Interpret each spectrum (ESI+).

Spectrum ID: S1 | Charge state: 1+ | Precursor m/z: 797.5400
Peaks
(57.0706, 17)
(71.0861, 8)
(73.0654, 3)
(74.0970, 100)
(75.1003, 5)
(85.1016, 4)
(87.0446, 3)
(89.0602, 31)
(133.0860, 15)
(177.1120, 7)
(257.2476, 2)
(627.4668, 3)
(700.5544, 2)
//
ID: Fragments with one fitting formula: 133.0860 C6H13O3+, 89.0602 C4H9O2+, 74.0970 C4H12N+, 71.0861 C5H11+. Possible markers: 89.0602 (polyethylene glycol unit). No formula scored well. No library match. RT = 554 s

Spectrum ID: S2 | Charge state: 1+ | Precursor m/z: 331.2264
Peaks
(57.0706, 5) "C4H9+"
(71.0861, 5) "C5H11+"
(74.0970, 7)
(81.0705, 5) "C6H9+"
(95.0861, 5) "C7H11+"
(99.0445, 8) "C5H7O2+"
(109.1014, 5) "C8H13+"
(191.0703, 21) "C11H11O3+"
(205.0857, 25) "C12H13O3+"
(219.1011, 11)
(233.1183, 6) "C14H17O3+ loss of C7H14"
(245.1179, 9) "C15H17O3+ loss of C6H14"
(246.1243, 5)
(247.1328, 4) "C15H19O3+ loss of C6H12"
(261.1494, 5) "C16H21O3+ loss of C5H10"
(274.1538, 4)
(275.1638, 38)
(276.1676, 6)
(289.1807, 4) "C18H25O3+ loss of C3H6"
(303.3280, 6)
(315.1964, 7) "C20H27O3+ loss of CH4"
(331.2272, 100) "C21H31O3+ precursor"
//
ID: Likely formula C21H30O3 ([M+H]+, ion C21H31O3+). RT = 555 s

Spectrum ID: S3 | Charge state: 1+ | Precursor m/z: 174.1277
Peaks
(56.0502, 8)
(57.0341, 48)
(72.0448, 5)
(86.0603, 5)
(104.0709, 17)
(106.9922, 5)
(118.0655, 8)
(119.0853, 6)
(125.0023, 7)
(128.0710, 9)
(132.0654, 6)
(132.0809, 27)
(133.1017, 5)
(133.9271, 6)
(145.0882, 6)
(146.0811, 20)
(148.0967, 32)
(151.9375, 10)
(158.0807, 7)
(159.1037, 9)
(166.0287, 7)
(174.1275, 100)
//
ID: Ion formula probably C12H16N+. RT = 556 s

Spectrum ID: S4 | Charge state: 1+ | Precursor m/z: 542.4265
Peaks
(57.0705, 38) "C4H9+"
(69.0703, 3)
(71.0862, 27) "C5H11+"
(73.0652, 8) "C4H9O+"
(74.0970, 48)
(83.0861, 3)
(85.1015, 21) "C6H13+"
(87.0443, 6) "C4H7O2+"
(89.0602, 100) "C4H9O2+"
(90.0629, 3)
(93.0703, 5) "C7H9+"
(99.1171, 5) "C7H15+"
(107.0703, 3)
(133.0861, 39) "C6H13O3+"
(134.0890, 4)
(141.0147, 4)
(177.1124, 8) "C8H17O4+"
(218.0833, 7)
(218.1100, 11)
(303.3250, 4)
(429.1466, 3)
(429.2145, 3)
//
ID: Ion formula probably C27H60NO9+. Likely class: Organooxygen compounds. RT = 557 s

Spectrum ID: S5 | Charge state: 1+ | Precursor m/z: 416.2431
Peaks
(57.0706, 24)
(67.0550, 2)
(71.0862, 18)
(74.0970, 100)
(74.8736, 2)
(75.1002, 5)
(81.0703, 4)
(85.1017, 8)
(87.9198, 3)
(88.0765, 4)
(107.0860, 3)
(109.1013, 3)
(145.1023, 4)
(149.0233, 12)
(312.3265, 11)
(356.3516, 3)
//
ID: Fragments with one fitting formula: 85.1017 C6H13+, 74.0970 C4H12N+. Formula candidates: C24H34NO5+, score 0.38. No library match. RT = 557 s

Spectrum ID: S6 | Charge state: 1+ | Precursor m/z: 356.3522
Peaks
(55.0548, 5) "C4H7+"
(57.0706, 4) "C4H9+"
(69.0705, 6) "C5H9+"
(70.0658, 9) "C4H8N+"
(71.0861, 2) "C5H11+"
(74.0970, 11) "C4H12N+"
(83.0860, 6) "C6H11+"
(88.0762, 16) "C4H10NO+"
(93.0579, 1)
(95.0859, 1) "C7H11+"
(97.1013, 1) "C7H13+"
(102.0917, 4) "C5H12NO+"
(106.0866, 12) "C4H12NO2+"
(121.1012, 1) "C9H13+"
(137.0593, 2)
(270.1124, 1)
(303.3285, 1)
(312.3253, 1)
(338.3423, 8) "C22H44NO+ loss of H2O"
(339.2518, 2)
(339.3455, 2)
(356.3521, 100) "C22H46NO2+ precursor"
//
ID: Tentatively n-oleyldiethanolamine, CCCCCCCCC=CCCCCCCCCN(CCO)CCO or a related isomer (C22H45NO2, [M+H]+). RT = 557 s.
Possible structures for C22H45NO2 [M+H]+ (probability): n-oleyldiethanolamine, CCCCCCCCC=CCCCCCCCCN(CCO)CCO: 0.69; other: 0.31

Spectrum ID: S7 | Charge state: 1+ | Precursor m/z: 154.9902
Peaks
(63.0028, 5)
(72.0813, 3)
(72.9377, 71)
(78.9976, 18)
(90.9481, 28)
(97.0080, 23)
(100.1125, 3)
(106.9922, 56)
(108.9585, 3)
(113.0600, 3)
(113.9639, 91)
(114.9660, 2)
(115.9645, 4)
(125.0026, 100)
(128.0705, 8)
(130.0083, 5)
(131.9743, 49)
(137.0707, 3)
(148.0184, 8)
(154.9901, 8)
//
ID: Probably not a sample metabolite as such: iron adduct ion, FeC4H7N2O+. RT = 558 s

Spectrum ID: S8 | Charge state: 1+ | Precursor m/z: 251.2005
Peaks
(57.0706, 18) "C4H9+"
(67.0546, 14) "C5H7+"
(69.0702, 15) "C5H9+"
(71.0859, 9) "C5H11+"
(81.0704, 28) "C6H9+"
(83.0858, 11) "C6H11+"
(95.0858, 36) "C7H11+"
(107.0852, 9) "C8H11+"
(109.1014, 19) "C8H13+"
(119.0851, 7) "C9H11+"
(123.1166, 8) "C9H15+"
(135.1164, 8) "C10H15+"
(167.0850, 10)
(179.0852, 8)
(181.0999, 10)
(191.1793, 30) "C14H23+ loss of C2H4O2"
(194.1082, 8)
(208.1244, 10)
(209.1105, 7)
(209.1322, 100)
(210.1354, 22)
(233.1896, 8)
//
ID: Likely formula C16H26O2 ([M+H]+, ion C16H27O2+). RT = 559 s

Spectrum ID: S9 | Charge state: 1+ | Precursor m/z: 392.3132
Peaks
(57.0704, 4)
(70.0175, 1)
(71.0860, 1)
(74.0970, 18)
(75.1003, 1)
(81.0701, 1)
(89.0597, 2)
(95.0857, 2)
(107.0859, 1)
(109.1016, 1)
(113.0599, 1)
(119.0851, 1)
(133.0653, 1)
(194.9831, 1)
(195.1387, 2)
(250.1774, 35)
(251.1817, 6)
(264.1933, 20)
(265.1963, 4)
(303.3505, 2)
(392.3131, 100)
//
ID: The ion is C22H43NNaO3+. This ion alone may not settle the call. RT = 559 s

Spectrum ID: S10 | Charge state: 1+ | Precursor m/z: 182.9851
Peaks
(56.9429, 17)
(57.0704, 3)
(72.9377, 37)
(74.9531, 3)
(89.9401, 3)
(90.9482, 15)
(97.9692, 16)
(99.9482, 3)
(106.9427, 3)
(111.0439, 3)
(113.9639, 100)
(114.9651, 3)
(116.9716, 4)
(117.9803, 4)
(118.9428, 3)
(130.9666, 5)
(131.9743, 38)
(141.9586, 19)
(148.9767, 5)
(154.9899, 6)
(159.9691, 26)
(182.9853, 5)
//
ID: Reads as inorganic or metal-containing ion. RT = 561 s

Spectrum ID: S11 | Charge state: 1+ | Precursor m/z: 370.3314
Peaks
(57.0706, 42) "C4H9+"
(67.0548, 30) "C5H7+"
(69.0704, 27) "C5H9+"
(71.0861, 26) "C5H11+"
(74.0970, 100) "C4H12N+"
(81.0704, 50) "C6H9+"
(83.0860, 32) "C6H11+"
(90.9772, 11)
(93.0704, 11) "C7H9+"
(95.0859, 54) "C7H11+"
(97.1016, 19) "C7H13+"
(109.1015, 31) "C8H13+"
(121.1014, 13) "C9H13+"
(123.1170, 15) "C9H15+"
(133.1013, 10) "C10H13+"
(141.1272, 12) "C9H17O+"
(161.1322, 19) "C12H17+"
(179.1431, 11) "C12H19O+"
(214.1807, 13) "C12H24NO2+"
(229.1802, 12) "C13H25O3+"
(312.2321, 11)
(335.2943, 16)
//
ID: Likely formula C22H43NO3 ([M+H]+, ion C22H44NO3+). RT = 562 s

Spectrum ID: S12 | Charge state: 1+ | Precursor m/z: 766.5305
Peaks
(57.0706, 20) "C4H9+"
(71.0860, 18) "C5H11+"
(74.0969, 37)
(81.0705, 12) "C6H9+"
(85.1016, 12) "C6H13+"
(87.0444, 19) "C4H7O2+"
(89.0601, 69) "C4H9O2+"
(95.0496, 6) "C6H7O+"
(95.0859, 10) "C7H11+"
(105.0338, 100) "C7H5O+"
(106.0369, 11)
(107.0858, 10) "C8H11+"
(109.1017, 9) "C8H13+"
(133.0861, 31) "C6H13O3+"
(135.1173, 6) "C10H15+"
(136.0615, 37)
(193.0811, 6)
(291.2309, 9)
(330.2813, 9)
(361.1408, 6)
(631.4705, 18)
(632.4702, 8)
//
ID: The ion is C39H76NO13+. Likely class: Phenol ethers. A better scan would help confirm this. RT = 562 s

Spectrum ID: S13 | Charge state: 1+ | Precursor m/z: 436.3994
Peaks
(57.0704, 11) "C4H9+"
(69.0701, 5) "C5H9+"
(71.0862, 4)
(74.0970, 100)
(81.0702, 5) "C6H9+"
(89.0599, 15)
(95.0856, 7) "C7H11+"
(132.1015, 4)
(133.0857, 7)
(227.1998, 4)
(303.3298, 5)
(321.1325, 4)
//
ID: Ion formula probably C24H54NO5+. A better scan would help confirm this. RT = 566 s

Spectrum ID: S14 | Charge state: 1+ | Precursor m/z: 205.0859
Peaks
(57.0705, 45) "C4H9+"
(69.0703, 4)
(81.0704, 9) "C6H9+"
(93.0702, 6) "C7H9+"
(95.0858, 5)
(107.0858, 5) "C8H11+ loss of C4H2O3"
(109.1013, 6)
(113.9639, 20)
(115.9642, 7)
(116.0529, 4)
(121.0284, 6) "C7H5O2+ loss of C5H8O"
(121.1014, 18) "C9H13+ loss of C3O3"
(123.0804, 5) "C8H11O+ loss of C4H2O2"
(131.9743, 8)
(135.1163, 2)
(147.0807, 2)
(149.0232, 100) "C8H5O3+ loss of C4H8"
(149.1317, 6)
(150.0267, 9)
(154.9896, 4)
(161.1322, 2)
(184.9685, 6)
//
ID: [M+H-H2O]+ of C12H14O4; best candidate, uncertain: Monobutyl phthalate, CCCCOC(=O)c1ccccc1C(=O)O. Likely class: Benzene and substituted derivatives. RT = 567 s.
Possible structures for C12H14O4 [M+H-H2O]+ (probability): Monobutyl phthalate, CCCCOC(=O)c1ccccc1C(=O)O: 0.54; other: 0.46

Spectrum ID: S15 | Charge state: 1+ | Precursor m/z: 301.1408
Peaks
(57.0705, 34) "C4H9+"
(71.0862, 15) "C5H11+"
(73.0291, 23) "C3H5O2+"
(74.0969, 23)
(80.0500, 60)
(81.0703, 19) "C6H9+"
(88.0759, 21)
(90.9768, 38)
(91.0543, 51) "C7H7+"
(93.0701, 13) "C7H9+"
(95.0859, 17) "C7H11+"
(109.1015, 30) "C8H13+"
(120.0555, 20)
(121.1014, 14) "C9H13+"
(133.1012, 34) "C10H13+"
(173.1331, 16) "C13H17+"
(186.9119, 16)
(187.1121, 12) "C13H15O+"
(199.1491, 12) "C15H19+"
(212.2372, 21)
(230.2478, 14)
(301.1411, 100) "C16H22NaO4+ precursor"
//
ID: Likely formula C16H22O4 ([M+Na]+, ion C16H22NaO4+). A better scan would help confirm this. RT = 567 s

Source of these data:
Source given for the study: environmental samples
Mass spectrometer: Q Exactive HF
Study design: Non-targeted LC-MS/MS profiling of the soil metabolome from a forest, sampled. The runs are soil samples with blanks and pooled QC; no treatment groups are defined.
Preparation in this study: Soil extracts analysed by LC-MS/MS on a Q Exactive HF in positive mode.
Setting: forest
Material: forest soil
Method: positive mode LC-MS/MS, Q Exactive HF
Project: Tuebingen Forest Soil Meta-Metabolome
